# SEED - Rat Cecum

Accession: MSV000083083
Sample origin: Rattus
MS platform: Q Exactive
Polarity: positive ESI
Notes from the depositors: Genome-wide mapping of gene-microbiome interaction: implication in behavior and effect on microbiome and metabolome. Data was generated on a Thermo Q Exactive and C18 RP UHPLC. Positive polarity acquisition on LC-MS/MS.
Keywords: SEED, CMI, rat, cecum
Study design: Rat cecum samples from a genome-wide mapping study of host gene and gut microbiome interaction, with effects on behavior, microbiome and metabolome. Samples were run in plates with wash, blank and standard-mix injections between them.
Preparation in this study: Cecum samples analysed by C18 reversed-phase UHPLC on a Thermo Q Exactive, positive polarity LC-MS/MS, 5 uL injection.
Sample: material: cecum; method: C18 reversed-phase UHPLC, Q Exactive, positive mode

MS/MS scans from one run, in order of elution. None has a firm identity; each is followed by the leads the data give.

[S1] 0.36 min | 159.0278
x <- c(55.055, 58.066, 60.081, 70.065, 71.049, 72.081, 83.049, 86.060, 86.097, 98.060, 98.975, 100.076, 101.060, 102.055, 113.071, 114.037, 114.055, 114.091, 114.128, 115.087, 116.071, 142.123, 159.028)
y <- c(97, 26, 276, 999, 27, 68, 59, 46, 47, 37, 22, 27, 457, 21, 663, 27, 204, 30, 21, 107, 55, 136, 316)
The ion is C5H4N4NaO+. May be an in-source fragment. Much of the strong signal is not assigned to this ion.

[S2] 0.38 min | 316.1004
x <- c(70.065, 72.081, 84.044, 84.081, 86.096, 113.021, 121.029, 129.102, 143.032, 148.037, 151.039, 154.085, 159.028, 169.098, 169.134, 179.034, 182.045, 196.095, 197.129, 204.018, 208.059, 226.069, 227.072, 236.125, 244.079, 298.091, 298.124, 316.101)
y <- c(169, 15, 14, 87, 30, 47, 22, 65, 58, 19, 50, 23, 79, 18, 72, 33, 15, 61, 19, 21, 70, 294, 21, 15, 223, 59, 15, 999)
Tentatively N-Acetylmuramic Acid, CC(=O)NC1C(O)OC(CO)C(O)C1OC(C)C(=O)O (C11H19NO8, [M+Na]+). Likely class: Organooxygen compounds.
Candidates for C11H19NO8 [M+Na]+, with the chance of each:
N-Acetylmuramic Acid, CC(=O)NC1C(O)OC(CO)C(O)C1OC(C)C(=O)O, p=74%
not listed, p=26%
Peak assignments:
m/z 70.065 C4H8N+
m/z 72.081 C4H10N+
m/z 84.044 C4H6NO+
m/z 84.081 C5H10N+
m/z 86.096 C5H12N+
m/z 113.021 C3H6NaO3+
m/z 121.029 C7H5O2+
m/z 143.032 C4H8NaO4+
m/z 148.037 C6H7NNaO2+
m/z 151.039 C8H7O3+
m/z 154.085 C6H13NNaO2+
m/z 159.028 C6H7O5+
m/z 179.034 C9H7O4+
m/z 182.045 C8H8NO4+
m/z 196.095 C8H15NNaO3+
m/z 226.069 C8H13NNaO5+
m/z 244.079 C8H15NNaO6+
m/z 298.091 C11H17NNaO7+
m/z 316.101 C11H19NNaO8+ (precursor)

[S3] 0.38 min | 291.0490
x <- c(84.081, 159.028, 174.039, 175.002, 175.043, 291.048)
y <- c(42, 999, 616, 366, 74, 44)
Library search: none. Formula candidates: C8H12N4O6P+ (score 0.28, explains 88%).

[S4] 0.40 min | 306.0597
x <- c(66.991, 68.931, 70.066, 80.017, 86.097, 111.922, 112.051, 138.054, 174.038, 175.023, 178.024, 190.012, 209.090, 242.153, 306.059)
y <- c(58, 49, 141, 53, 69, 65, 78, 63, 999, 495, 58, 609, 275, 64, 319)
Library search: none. Formula candidates: C8H13N5O6P+ (score 0.45, explains 69%). Fragments with one fitting formula: 112.051 C4H6N3O+, 86.097 C5H12N+, 70.066 C4H8N+.

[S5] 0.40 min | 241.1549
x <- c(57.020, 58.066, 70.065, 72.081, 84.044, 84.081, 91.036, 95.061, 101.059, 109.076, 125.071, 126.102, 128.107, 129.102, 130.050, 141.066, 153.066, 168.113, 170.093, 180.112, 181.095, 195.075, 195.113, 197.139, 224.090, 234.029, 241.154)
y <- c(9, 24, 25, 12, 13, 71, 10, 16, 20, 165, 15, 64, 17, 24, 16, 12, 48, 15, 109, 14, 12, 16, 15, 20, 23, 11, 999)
Tentative composition C12H21N2O3+. This scan alone may not settle the call.
Peak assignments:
m/z 58.066 C3H8N+
m/z 70.065 C4H8N+
m/z 72.081 C4H10N+
m/z 84.044 C4H6NO+
m/z 84.081 C5H10N+
m/z 95.061 C5H7N2+
m/z 101.059 C5H9O2+
m/z 109.076 C6H9N2+
m/z 125.071 C6H9N2O+
m/z 129.102 C6H13N2O+
m/z 130.050 C5H8NO3+
m/z 141.066 C6H9N2O2+
m/z 153.066 C7H9N2O2+
m/z 195.113 C10H15N2O2+
m/z 241.154 C12H21N2O3+ (precursor)

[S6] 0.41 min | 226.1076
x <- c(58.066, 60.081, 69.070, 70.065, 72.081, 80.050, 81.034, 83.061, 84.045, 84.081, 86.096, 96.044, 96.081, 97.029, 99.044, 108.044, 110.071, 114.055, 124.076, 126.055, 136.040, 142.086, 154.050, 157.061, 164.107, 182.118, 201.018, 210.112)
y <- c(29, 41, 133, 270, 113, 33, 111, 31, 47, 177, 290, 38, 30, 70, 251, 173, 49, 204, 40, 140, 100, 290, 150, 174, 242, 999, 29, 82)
Tentative composition C11H16NO4+. This scan alone may not settle the call.
Candidates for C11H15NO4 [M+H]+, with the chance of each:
5-(3-hydroxy-2-methyl-4-oxo-1-pyridinyl)pentanoic acid, Cc1c(O)c(=O)ccn1CCCCC(=O)O, p=22%
not listed, p=78%
Peak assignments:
m/z 60.081 C3H10N+
m/z 69.070 C5H9+
m/z 70.065 C4H8N+
m/z 72.081 C4H10N+
m/z 81.034 C5H5O+
m/z 84.045 C4H6NO+
m/z 84.081 C5H10N+
m/z 86.096 C5H12N+
m/z 97.029 C5H5O2+
m/z 99.044 C5H7O2+
m/z 108.044 C6H6NO+
m/z 114.055 C5H8NO2+
m/z 124.076 C7H10NO+
m/z 126.055 C6H8NO2+
m/z 136.040 C7H6NO2+
m/z 142.086 C7H12NO2+
m/z 154.050 C7H8NO3+
m/z 164.107 C10H14NO+
m/z 182.118 C10H16NO2+

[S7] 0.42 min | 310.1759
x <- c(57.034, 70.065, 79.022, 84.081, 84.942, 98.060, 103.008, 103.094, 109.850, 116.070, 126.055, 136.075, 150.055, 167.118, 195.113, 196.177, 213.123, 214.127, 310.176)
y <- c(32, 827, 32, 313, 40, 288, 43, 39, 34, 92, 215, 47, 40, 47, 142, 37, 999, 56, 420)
[M+H]+ of C15H23N3O4; probably Pro-Pro-Pro, O=C(O)C1CCCN1C(=O)C1CCCN1C(=O)C1CCCN1 or a near isomer. Likely class: Polypeptides.
Candidates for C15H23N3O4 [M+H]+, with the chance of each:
Pro-Pro-Pro, O=C(O)C1CCCN1C(=O)C1CCCN1C(=O)C1CCCN1, p=77%
not listed, p=23%
Peak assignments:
m/z 70.065 C4H8N+
m/z 84.081 C5H10N+
m/z 98.060 C5H8NO+
m/z 116.070 C5H10NO2+
m/z 126.055 C6H8NO2+
m/z 136.075 C8H10NO+
m/z 150.055 C8H8NO2+
m/z 167.118 C9H15N2O+
m/z 195.113 C10H15N2O2+
m/z 213.123 C10H17N2O3+
m/z 310.176 C15H24N3O4+ (precursor)

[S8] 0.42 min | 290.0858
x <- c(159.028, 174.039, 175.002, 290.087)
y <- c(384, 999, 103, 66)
Tentatively 2'-Deoxyguanosine, N=c1nc(O)c2ncn(C3CC(O)C(CO)O3)c2[nH]1 or a related isomer (C10H13N5O4, [M+Na]+).
Candidates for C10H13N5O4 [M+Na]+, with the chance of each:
2'-Deoxyguanosine, N=c1nc(O)c2ncn(C3CC(O)C(CO)O3)c2[nH]1, p=38%
Nc1nc(=O)c2ncn(C3OC(CO)CC3O)c2[nH]1, p=5%
Nn1cnc2c(ncn2C2CC(O)C(CO)O2)c1=O, p=5%
not listed, p=52%
Peak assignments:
m/z 159.028 C5H4N4NaO+
m/z 174.039 C5H5N5NaO+
m/z 290.087 C10H13N5NaO4+ (precursor)

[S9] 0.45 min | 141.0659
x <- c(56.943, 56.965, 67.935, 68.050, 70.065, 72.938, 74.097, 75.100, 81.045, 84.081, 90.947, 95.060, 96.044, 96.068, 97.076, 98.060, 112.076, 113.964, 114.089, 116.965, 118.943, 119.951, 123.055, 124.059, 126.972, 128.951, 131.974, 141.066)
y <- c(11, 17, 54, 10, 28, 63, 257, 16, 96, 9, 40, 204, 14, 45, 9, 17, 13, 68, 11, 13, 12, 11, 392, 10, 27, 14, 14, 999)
C6H9N2O2+; most likely C6H8N2O2 as [M+H]+. No structure assigned.
Candidates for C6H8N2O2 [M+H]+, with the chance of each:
imidazole propionate, O=C(O)CCc1c[nH]cn1, p=33%
not listed, p=67%
Peak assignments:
m/z 70.065 C4H8N+
m/z 81.045 C4H5N2+
m/z 95.060 C5H7N2+
m/z 98.060 C5H8NO+
m/z 123.055 C6H7N2O+
m/z 141.066 C6H9N2O2+ (precursor)

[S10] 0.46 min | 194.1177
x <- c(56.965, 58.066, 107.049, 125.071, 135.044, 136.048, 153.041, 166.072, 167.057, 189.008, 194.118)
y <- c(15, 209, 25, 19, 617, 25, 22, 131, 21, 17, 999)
Tentatively (4-carboxyphenyl)methyl-trimethylazanium, C[N+](C)(C)Cc1ccc(C(=O)O)cc1 (C11H16NO2, [M]+).
Candidates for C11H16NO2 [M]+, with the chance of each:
(4-carboxyphenyl)methyl-trimethylazanium, C[N+](C)(C)Cc1ccc(C(=O)O)cc1, p=56%
(3-carboxyphenyl)methyl-trimethylazanium, C[N+](C)(C)Cc1cccc(C(=O)O)c1, p=6%
not listed, p=38%
Peak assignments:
m/z 58.066 C3H8N+
m/z 107.049 C7H7O+
m/z 135.044 C8H7O2+
m/z 194.118 C11H16NO2+ (precursor)

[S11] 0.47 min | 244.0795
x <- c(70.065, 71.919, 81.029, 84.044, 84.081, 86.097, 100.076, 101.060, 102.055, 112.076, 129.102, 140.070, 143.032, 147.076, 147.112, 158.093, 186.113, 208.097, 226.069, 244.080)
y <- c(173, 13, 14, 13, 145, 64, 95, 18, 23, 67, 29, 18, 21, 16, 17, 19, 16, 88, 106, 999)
Tentative composition C8H15NNaO6+. Another ion of the same compound would help confirm this.
Peak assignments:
m/z 70.065 C4H8N+
m/z 84.044 C4H6NO+
m/z 84.081 C5H10N+
m/z 86.097 C5H12N+
m/z 100.076 C5H10NO+
m/z 101.060 C5H9O2+
m/z 102.055 C4H8NO2+
m/z 112.076 C6H10NO+
m/z 140.070 C7H10NO2+
m/z 143.032 C4H8NaO4+
m/z 226.069 C8H13NNaO5+
m/z 244.080 C8H15NNaO6+ (precursor)

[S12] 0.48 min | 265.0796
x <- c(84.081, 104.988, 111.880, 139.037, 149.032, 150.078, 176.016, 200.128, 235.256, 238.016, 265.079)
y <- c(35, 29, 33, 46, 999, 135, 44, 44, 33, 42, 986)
Likely Thymidine, Cc1cn(C2CC(O)C(CO)O2)c(=O)[nH]c1=O (C10H14N2O5, [M+Na]+). Likely class: Pyrimidine nucleosides.
Candidates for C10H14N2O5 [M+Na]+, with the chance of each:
Thymidine, Cc1cn(C2CC(O)C(CO)O2)c(=O)[nH]c1=O, p=80%
not listed, p=20%
Peak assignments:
m/z 139.037 C5H8NaO3+
m/z 149.032 C5H6N2NaO2+
m/z 265.079 C10H14N2NaO5+ (precursor)

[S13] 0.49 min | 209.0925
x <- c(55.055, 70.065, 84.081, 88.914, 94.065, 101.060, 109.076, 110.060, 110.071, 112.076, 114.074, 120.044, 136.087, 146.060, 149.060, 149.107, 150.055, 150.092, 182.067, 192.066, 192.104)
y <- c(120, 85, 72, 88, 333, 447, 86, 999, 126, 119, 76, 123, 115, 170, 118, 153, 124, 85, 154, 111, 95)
Likely Kynurenine, Nc1ccccc1C(=O)CC(N)C(=O)O (C10H12N2O3, [M+H]+). Likely class: Organooxygen compounds.
Candidates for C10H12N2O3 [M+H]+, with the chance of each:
Kynurenine, Nc1ccccc1C(=O)CC(N)C(=O)O, p=89%
not listed, p=11%
Peak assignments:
m/z 55.055 C4H7+
m/z 70.065 C4H8N+
m/z 84.081 C5H10N+
m/z 94.065 C6H8N+
m/z 101.060 C5H9O2+
m/z 109.076 C6H9N2+
m/z 110.060 C6H8NO+
m/z 112.076 C6H10NO+
m/z 120.044 C7H6NO+
m/z 146.060 C9H8NO+
m/z 149.060 C9H9O2+
m/z 150.055 C8H8NO2+
m/z 150.092 C9H12NO+
m/z 192.066 C10H10NO3+

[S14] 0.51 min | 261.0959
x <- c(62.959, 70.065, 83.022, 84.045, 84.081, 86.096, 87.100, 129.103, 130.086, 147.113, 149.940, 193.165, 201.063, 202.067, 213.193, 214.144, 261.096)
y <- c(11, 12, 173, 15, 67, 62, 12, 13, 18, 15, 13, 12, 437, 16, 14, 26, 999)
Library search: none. Formula candidates: C10H14N4NaO3+ (score 0.09, explains 64%). Fragments with one fitting formula: 86.096 C5H12N+, 84.081 C5H10N+. Possible markers: 84.081 (lysine or pipecolate immonium).

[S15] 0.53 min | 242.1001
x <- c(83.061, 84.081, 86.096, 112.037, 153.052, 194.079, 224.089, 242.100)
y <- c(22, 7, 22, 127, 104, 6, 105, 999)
Likely pantothenic acid, CC(C)(CO)C(O)C(=O)NCCC(=O)O (C9H17NO5, [M+Na]+).
Candidates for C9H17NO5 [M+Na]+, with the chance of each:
pantothenic acid, CC(C)(CO)C(O)C(=O)NCCC(=O)O, p=84%
not listed, p=16%
Peak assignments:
m/z 84.081 C5H10N+
m/z 86.096 C5H12N+
m/z 112.037 C3H7NNaO2+
m/z 153.052 C6H10NaO3+
m/z 194.079 C8H13NNaO3+
m/z 224.089 C9H15NNaO4+
m/z 242.100 C9H17NNaO5+ (precursor)

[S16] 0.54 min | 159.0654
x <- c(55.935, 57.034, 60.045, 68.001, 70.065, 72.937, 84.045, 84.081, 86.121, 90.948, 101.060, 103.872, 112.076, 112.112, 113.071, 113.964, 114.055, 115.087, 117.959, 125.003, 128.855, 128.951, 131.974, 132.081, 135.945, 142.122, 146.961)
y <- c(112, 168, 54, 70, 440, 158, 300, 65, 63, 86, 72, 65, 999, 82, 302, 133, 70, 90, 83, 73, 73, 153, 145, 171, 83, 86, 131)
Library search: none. No confident formula. Fragments with one fitting formula: 114.055 C5H8NO2+, 113.071 C5H9N2O+, 101.060 C5H9O2+, 84.045 C4H6NO+, 57.034 C3H5O+. Possible markers: 84.045 (glutamate or glutamine fragment).

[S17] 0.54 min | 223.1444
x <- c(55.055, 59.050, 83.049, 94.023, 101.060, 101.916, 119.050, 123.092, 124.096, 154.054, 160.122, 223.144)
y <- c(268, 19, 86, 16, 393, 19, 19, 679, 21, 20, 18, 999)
Tentative composition C12H19N2O2+.
Peak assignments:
m/z 55.055 C4H7+
m/z 83.049 C5H7O+
m/z 101.060 C5H9O2+
m/z 123.092 C7H11N2+
m/z 223.144 C12H19N2O2+ (precursor)

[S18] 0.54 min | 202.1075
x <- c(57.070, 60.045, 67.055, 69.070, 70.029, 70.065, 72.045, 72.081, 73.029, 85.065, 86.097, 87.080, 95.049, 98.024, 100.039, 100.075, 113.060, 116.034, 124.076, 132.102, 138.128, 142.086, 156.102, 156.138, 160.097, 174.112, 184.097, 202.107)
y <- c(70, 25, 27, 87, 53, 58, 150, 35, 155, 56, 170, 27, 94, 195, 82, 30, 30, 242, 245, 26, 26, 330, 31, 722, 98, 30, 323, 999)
Likely pantothenic acid, CC(C)(CO)C(O)C(=O)NCCC(=O)O (C9H17NO5, [M+H-H2O]+). Likely class: Organooxygen compounds.
Candidates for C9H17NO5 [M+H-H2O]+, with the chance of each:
pantothenic acid, CC(C)(CO)C(O)C(=O)NCCC(=O)O, p=84%
not listed, p=16%
Peak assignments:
m/z 57.070 C4H9+
m/z 69.070 C5H9+
m/z 70.029 C3H4NO+
m/z 70.065 C4H8N+
m/z 72.045 C3H6NO+
m/z 72.081 C4H10N+
m/z 73.029 C3H5O2+
m/z 85.065 C5H9O+
m/z 86.097 C5H12N+
m/z 95.049 C6H7O+
m/z 98.024 C4H4NO2+
m/z 100.039 C4H6NO2+
m/z 100.075 C5H10NO+
m/z 113.060 C6H9O2+
m/z 116.034 C4H6NO3+
m/z 124.076 C7H10NO+
m/z 142.086 C7H12NO2+
m/z 156.102 C8H14NO2+
m/z 160.097 C7H14NO3+
m/z 174.112 C8H16NO3+
m/z 184.097 C9H14NO3+
m/z 202.107 C9H16NO4+ (precursor)

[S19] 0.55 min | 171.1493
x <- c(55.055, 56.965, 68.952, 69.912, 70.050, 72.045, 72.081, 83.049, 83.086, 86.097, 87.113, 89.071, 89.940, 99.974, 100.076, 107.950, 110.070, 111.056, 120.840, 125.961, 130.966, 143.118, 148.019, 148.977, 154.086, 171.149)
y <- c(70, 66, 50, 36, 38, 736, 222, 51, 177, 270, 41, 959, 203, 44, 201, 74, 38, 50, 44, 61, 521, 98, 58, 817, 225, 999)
Tentatively 3-Cyclohexyl-1,1-dimethylurea, CN(C)C(=O)NC1CCCCC1 (C9H18N2O, [M+H]+).
Candidates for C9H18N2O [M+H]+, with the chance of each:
3-Cyclohexyl-1,1-dimethylurea, CN(C)C(=O)NC1CCCCC1, p=57%
not listed, p=43%
Peak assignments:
m/z 55.055 C4H7+
m/z 72.045 C3H6NO+
m/z 72.081 C4H10N+
m/z 83.049 C5H7O+
m/z 83.086 C6H11+
m/z 86.097 C5H12N+
m/z 89.071 C3H9N2O+
m/z 100.076 C5H10NO+
m/z 143.118 C7H15N2O+
m/z 171.149 C9H19N2O+ (precursor)
